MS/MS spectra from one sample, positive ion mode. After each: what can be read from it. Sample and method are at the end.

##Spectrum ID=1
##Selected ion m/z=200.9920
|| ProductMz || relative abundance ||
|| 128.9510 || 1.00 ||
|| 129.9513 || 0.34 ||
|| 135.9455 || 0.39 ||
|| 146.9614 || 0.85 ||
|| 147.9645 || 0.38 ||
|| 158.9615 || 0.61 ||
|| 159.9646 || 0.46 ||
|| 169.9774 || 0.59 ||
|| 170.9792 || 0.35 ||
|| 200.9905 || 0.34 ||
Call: Reads as inorganic or metal-containing ion. Eluted at 7.9 min.

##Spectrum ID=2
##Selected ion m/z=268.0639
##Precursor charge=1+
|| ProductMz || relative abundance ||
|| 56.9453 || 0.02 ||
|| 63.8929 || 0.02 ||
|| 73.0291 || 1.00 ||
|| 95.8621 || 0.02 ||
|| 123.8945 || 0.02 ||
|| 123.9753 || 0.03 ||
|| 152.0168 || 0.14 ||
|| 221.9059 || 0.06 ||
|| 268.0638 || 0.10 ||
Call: Ranked ion formulas (unconfirmed): C12H14NO4S+ (57% of fragment height). Top candidate: [M+H]+ of C12H13NO4S. If C12H14NO4S+: main product ions: 152.0168 C7H6NOS+, 73.0291 C3H5O2+. Eluted at 7.9 min.

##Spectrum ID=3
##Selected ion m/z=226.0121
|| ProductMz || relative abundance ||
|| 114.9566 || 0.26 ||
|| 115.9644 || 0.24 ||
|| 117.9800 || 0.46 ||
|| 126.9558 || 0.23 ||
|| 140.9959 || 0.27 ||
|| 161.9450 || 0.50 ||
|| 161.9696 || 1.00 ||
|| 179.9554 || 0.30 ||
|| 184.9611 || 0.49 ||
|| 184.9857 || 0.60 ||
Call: Reads as inorganic or metal-containing ion. Eluted at 7.9 min.

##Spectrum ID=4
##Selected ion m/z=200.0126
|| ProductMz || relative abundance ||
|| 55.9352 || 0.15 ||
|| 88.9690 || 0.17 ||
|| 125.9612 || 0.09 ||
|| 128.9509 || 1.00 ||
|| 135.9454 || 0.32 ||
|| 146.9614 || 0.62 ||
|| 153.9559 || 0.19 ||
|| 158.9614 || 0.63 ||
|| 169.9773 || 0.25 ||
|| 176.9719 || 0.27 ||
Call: Reads as inorganic or metal-containing ion. Eluted at 8.0 min.

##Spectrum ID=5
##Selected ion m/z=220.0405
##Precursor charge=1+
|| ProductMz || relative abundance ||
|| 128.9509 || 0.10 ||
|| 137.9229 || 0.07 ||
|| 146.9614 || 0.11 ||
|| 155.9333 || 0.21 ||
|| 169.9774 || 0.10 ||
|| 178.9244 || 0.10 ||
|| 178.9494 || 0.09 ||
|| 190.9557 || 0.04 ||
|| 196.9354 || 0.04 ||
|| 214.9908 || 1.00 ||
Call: Reads as inorganic or metal-containing ion. Eluted at 8.0 min.

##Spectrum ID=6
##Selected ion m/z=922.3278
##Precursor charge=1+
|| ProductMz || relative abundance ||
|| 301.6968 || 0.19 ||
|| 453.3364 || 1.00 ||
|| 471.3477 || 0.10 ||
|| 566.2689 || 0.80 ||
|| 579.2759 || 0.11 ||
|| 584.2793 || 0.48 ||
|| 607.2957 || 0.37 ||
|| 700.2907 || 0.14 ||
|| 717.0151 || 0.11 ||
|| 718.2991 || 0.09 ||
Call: Unassigned. Eluted at 8.1 min.

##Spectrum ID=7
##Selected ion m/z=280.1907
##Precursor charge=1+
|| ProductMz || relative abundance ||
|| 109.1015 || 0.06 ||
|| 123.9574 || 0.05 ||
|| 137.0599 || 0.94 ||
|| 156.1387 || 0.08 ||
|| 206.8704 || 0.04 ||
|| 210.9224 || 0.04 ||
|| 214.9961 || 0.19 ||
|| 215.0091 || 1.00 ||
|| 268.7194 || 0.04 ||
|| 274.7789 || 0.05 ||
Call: The ion is C16H26NO3+. Some main peaks are unassigned, so the spectrum may be mixed. Eluted at 8.1 min.

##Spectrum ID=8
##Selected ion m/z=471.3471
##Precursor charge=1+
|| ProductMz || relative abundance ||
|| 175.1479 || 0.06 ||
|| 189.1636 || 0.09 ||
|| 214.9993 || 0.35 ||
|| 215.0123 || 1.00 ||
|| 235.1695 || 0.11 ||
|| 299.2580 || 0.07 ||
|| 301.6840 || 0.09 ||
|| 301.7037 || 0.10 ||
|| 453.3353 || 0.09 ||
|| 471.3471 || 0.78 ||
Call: The ion is C30H47O4+. Eluted at 8.3 min.

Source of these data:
Acquired on: Q-Exactive HF
Preparation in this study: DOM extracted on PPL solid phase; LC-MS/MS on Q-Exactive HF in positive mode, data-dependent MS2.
Run type: pooled QC
Method: Q-Exactive HF, positive mode, MS2
Title: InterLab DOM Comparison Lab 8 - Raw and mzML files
